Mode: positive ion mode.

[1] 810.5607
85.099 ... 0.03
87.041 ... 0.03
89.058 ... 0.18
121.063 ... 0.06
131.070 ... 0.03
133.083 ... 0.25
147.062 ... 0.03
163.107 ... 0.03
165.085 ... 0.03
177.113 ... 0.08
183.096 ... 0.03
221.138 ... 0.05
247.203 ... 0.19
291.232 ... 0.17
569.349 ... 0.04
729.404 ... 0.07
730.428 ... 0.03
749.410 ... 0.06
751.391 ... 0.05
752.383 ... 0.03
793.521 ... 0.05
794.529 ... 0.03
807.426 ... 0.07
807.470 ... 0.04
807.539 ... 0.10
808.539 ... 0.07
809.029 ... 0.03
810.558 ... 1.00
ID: Best ion formula, uncertain: C41H80NO14+. A better scan would help confirm this. Elutes at 6.4 min.

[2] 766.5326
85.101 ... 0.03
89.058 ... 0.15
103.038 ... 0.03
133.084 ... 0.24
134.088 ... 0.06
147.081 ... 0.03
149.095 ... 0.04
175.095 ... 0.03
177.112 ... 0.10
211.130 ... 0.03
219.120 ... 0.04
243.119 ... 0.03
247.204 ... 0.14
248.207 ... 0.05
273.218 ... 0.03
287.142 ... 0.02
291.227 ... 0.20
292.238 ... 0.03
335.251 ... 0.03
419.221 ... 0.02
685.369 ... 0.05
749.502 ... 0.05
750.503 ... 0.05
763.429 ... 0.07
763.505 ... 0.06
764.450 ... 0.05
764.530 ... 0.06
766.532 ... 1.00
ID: Best ion formula, uncertain: C39H76NO13+. A better scan would help confirm this. Elutes at 6.4 min.

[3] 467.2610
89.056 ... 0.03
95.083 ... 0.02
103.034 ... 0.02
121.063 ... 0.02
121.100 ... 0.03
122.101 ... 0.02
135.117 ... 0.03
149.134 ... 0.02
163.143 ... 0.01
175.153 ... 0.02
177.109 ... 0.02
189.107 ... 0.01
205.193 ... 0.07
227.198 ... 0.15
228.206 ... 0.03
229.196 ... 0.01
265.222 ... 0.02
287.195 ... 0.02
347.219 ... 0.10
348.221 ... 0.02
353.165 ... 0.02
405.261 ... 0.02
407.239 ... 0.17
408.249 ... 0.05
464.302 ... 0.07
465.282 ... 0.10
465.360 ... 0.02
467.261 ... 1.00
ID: Best ion formula, uncertain: C23H40NaO8+. A better scan would help confirm this. Elutes at 6.4 min.

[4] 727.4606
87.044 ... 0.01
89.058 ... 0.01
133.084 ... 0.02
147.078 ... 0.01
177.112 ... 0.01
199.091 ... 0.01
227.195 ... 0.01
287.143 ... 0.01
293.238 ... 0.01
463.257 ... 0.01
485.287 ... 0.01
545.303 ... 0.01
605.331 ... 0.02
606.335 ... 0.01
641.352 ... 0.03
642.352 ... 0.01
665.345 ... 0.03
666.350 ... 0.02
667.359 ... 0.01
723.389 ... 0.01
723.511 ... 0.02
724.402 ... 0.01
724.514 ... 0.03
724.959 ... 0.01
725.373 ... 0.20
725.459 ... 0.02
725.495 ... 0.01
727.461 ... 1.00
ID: The ion is C37H68NaO12+. This ion alone may not settle the call. Elutes at 6.4 min.

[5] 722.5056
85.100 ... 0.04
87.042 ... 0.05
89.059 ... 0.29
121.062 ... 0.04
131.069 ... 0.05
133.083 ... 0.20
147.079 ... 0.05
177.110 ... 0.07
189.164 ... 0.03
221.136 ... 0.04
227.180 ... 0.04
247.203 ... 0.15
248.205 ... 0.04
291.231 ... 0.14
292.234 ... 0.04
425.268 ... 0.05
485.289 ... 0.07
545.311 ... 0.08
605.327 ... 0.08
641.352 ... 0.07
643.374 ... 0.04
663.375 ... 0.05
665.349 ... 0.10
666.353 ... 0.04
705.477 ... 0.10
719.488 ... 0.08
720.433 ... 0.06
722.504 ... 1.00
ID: Tentatively CCCCCCCCCc1ccc(OCCOCCOCCOCCOCCOCCOCCOCCOCCOCCOCCO)cc1 (C37H68O12, [M+NH4]+). Elutes at 6.4 min.

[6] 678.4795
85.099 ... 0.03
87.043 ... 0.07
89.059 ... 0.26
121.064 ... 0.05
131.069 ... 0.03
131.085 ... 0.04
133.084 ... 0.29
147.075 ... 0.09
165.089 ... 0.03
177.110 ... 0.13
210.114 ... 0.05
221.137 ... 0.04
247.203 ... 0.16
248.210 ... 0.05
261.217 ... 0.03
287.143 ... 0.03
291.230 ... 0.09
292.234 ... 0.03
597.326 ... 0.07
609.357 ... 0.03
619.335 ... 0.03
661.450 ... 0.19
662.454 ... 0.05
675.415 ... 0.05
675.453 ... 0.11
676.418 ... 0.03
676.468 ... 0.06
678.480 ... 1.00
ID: Ion C35H68NO11+, likely [M+NH4]+ of C35H64O11; structure open. Elutes at 6.4 min.

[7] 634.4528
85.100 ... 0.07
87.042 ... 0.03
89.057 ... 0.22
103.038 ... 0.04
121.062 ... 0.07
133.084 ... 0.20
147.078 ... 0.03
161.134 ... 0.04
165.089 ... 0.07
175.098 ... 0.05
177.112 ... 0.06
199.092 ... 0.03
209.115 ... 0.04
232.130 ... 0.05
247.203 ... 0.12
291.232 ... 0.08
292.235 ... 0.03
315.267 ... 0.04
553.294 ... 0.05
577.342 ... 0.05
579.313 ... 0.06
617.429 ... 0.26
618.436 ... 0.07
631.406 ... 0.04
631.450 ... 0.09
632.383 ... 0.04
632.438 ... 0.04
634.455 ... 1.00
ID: The ion is C33H64NO10+. Elutes at 6.4 min.

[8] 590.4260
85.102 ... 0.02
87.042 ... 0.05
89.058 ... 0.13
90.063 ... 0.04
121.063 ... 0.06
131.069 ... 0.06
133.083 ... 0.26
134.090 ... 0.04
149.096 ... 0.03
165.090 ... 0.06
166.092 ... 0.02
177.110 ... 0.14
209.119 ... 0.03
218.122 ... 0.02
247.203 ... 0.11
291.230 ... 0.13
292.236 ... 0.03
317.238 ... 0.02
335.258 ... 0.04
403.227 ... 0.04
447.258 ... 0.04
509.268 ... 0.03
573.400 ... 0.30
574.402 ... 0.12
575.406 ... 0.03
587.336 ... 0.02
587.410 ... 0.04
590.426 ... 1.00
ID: The ion is C31H60NO9+. A better scan would help confirm this. Elutes at 6.4 min.

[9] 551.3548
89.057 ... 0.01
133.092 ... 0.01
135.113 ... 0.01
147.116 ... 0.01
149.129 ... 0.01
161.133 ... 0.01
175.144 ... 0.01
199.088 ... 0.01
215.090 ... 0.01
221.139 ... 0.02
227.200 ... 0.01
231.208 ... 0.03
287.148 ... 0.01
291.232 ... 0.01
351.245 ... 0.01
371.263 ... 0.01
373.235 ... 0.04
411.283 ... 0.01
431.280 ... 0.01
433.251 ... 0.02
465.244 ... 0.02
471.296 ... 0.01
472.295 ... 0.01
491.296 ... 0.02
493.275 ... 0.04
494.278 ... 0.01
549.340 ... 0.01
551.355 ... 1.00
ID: Ion C29H52NaO8+, likely [M+Na]+ of C29H52O8; structure open. This ion alone may not settle the call. Elutes at 6.5 min.
Peak assignments: 147.116 = C11H15+ | 161.133 = C12H17+ | 215.090 = C10H15O5+ | 227.200 = C14H27O2+ | 291.232 = C19H31O2+ | 373.235 = C21H34NaO4+ (loss of C8H18O4) | 431.280 = C26H39O5+ (loss of C3H13NaO3) | 465.244 = C23H38NaO8+ (loss of C6H14) | 471.296 = C25H43O8+ (loss of C4H9Na) | 491.296 = C26H44NaO7+ (loss of C3H8O) | 493.275 = C25H42NaO8+ (loss of C4H10) | 551.355 = precursor

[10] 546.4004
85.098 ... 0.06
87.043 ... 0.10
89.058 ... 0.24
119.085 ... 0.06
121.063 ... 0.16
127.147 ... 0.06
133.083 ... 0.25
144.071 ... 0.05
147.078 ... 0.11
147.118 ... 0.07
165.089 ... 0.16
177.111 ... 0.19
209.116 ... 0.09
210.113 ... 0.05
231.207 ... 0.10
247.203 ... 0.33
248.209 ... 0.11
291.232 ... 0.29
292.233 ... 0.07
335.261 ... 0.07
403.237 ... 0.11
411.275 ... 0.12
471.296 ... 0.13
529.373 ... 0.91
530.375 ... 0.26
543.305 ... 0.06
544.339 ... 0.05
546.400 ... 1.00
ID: The ion is C29H56NO8+. A better scan would help confirm this. Elutes at 6.5 min.

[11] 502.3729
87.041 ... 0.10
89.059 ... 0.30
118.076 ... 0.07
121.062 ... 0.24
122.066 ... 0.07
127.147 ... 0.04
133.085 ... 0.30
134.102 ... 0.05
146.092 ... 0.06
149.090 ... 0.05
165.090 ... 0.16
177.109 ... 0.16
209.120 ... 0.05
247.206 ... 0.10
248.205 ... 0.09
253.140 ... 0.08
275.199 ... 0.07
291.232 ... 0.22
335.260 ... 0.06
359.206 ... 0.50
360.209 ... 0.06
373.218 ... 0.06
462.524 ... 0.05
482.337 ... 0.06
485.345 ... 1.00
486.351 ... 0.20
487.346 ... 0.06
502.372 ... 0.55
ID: Best ion formula, uncertain: C27H52NO7+. Elutes at 6.5 min.
Peak assignments: 127.147 = C9H19+ | 165.090 = C10H13O2+ | 247.206 = C17H27O+ | 275.199 = C18H27O2+ | 359.206 = C18H31O7+ (loss of C9H21N) | 485.345 = C27H49O7+ (loss of NH3) | 502.372 = precursor
Ranked candidates for C27H48O7 [M+NH4]+: CCCCCCCCCc1ccc(OCCOCCOCCOCCOCCOCCO)cc1 (0.43) | CCCCCCCCCc1ccccc1OCCOCCOCCOCCOCCOCCO (0.10) | something else (0.47)

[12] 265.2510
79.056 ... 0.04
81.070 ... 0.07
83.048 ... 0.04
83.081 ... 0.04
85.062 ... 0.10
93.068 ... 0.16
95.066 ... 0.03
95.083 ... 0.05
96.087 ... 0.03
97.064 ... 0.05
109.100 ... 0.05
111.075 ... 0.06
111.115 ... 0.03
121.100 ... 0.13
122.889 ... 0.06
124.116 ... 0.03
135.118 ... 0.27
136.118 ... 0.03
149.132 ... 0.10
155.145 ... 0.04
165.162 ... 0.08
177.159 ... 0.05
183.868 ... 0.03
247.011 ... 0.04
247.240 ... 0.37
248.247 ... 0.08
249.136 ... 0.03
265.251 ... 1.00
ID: The ion is C18H33O+. A better scan would help confirm this. Elutes at 6.5 min.

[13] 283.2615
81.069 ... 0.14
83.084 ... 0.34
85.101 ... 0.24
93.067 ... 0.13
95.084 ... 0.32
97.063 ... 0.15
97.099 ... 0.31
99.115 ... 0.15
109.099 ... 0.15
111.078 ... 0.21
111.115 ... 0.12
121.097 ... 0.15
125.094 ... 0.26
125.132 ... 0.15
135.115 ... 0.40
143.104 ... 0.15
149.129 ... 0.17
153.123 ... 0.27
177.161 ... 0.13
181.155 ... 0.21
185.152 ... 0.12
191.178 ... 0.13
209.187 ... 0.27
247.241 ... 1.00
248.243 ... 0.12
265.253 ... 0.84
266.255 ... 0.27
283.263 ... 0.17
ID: The ion is C18H35O2+. A better scan would help confirm this. Much of the strong signal is not assigned to this ion. Elutes at 6.5 min.

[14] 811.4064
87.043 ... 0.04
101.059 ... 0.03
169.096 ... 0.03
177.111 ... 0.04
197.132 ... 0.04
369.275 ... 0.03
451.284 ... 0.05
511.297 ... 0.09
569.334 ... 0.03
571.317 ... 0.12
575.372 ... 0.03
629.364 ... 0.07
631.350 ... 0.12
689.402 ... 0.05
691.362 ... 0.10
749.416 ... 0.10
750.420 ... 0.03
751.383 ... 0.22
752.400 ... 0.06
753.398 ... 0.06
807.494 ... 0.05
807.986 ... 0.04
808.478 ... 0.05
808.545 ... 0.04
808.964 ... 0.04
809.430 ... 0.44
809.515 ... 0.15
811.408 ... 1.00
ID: Best ion formula, uncertain: C39H64NaO16+. A better scan would help confirm this. Elutes at 6.6 min.

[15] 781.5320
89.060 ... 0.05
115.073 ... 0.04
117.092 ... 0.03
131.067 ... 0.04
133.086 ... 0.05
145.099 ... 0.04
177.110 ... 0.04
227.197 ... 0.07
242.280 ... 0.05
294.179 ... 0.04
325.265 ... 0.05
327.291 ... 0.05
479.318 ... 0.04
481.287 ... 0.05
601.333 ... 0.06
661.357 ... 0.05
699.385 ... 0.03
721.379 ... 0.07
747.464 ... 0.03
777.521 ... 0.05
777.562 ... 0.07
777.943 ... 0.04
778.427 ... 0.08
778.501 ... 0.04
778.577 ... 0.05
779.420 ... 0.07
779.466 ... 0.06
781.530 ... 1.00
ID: Best ion formula, uncertain: C38H78NaO14+. This ion alone may not settle the call. Elutes at 6.6 min.

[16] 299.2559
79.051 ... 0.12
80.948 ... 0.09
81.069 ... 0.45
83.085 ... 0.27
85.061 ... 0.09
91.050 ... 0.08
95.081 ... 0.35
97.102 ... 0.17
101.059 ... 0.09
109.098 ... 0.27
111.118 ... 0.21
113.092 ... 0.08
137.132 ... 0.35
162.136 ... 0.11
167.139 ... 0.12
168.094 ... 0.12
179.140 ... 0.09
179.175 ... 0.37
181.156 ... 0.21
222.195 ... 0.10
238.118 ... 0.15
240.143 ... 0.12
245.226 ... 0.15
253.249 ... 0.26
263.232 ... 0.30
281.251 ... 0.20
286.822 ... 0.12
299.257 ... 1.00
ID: The ion is C18H35O3+. A better scan would help confirm this. Elutes at 6.6 min.

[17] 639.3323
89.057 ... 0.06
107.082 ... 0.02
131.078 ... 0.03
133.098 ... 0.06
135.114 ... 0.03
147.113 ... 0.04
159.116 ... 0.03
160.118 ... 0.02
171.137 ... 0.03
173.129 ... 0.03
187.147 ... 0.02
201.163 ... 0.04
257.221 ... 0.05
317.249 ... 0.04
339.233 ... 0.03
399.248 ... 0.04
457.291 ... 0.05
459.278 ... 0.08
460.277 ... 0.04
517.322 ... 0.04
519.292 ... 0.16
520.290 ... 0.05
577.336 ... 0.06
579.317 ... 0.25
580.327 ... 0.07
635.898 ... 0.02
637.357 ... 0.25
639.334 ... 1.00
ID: Best ion formula, uncertain: C31H52NaO12+. A better scan would help confirm this. Elutes at 6.6 min.
Peak assignments: 159.116 = C12H15+ | 171.137 = C10H19O2+ | 187.147 = C14H19+ | 201.163 = C15H21+ | 339.233 = C23H31O2+ | 399.248 = C23H36NaO4+ | 459.278 = C20H43O11+ (loss of C11H9NaO) | 460.277 = C25H41NaO6+• | 517.322 = C23H49O12+ (loss of C8H3Na) | 520.290 = C25H44O11+• | 577.336 = C30H50NaO9+ (loss of CH2O3) | 579.317 = C31H47O10+ (loss of H5NaO2) | 639.334 = precursor

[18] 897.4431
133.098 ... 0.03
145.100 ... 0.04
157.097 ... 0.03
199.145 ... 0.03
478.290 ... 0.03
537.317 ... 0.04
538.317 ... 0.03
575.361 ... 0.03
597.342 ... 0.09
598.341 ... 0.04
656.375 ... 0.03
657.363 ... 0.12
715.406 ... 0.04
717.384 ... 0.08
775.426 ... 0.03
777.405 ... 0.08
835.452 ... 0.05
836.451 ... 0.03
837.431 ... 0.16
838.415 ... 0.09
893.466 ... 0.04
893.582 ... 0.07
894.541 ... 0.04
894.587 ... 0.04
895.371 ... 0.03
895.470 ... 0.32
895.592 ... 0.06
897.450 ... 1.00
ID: Best ion formula, uncertain: C43H70NaO18+. A better scan would help confirm this. Elutes at 6.6 min.

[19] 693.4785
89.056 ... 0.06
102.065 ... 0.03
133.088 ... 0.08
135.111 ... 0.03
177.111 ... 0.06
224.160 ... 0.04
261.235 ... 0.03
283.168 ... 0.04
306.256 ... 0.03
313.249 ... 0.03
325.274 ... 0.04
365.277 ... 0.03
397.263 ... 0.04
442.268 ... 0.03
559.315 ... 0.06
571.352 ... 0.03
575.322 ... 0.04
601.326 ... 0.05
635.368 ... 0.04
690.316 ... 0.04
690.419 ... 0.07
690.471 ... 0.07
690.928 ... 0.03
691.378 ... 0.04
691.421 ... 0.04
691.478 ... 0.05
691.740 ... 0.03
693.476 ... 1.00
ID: Best ion formula, uncertain: C36H69O12+. A better scan would help confirm this. Elutes at 6.6 min.

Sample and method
Source: Homo sapiens
Acquired on: maXis
Study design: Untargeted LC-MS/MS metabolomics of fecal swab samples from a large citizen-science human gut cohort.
Material: feces
Clinical group: unhealthy (not otherwise specified)
Extract: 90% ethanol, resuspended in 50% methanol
Title: AmericanGut3K dataset
Tags: Fecal
